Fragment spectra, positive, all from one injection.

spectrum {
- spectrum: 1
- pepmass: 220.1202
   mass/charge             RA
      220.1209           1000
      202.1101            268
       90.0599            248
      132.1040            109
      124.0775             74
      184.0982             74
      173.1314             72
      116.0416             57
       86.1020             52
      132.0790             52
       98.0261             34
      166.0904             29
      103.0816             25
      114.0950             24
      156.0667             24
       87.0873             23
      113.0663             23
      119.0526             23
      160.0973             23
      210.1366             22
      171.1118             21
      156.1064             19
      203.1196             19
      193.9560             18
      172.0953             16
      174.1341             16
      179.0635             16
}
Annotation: Precursor loses H2O to 202.1101, 2 H2O to 184.0982. It comes off at 0.6 min.

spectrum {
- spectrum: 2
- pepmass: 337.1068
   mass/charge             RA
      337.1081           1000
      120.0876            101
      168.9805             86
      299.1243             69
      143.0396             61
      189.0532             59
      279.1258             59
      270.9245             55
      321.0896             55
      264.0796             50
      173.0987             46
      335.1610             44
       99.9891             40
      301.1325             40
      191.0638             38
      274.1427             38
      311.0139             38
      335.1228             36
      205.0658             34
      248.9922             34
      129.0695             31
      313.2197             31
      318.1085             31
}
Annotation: Best ion formula, uncertain: C18H18NaO5+. This ion alone may not settle the call. It comes off at 0.6 min.

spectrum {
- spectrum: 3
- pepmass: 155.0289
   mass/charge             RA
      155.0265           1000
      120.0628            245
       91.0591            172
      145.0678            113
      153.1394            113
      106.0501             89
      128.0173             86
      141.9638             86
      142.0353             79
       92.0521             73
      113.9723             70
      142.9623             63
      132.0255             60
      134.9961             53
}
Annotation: Precursor loses HCN to 128.0173. It comes off at 0.6 min.

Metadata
Organism or sample type: Homo sapiens
MS platform: impact
Material: feces
Extract: ethanol-water (9:1)
Time: day 18
Method: C18 reverse phase, ESI positive, Maxis Impact HD
Clinical group: healthy
Project: Malawi Legume Study
Tags: Stool, metabolomics
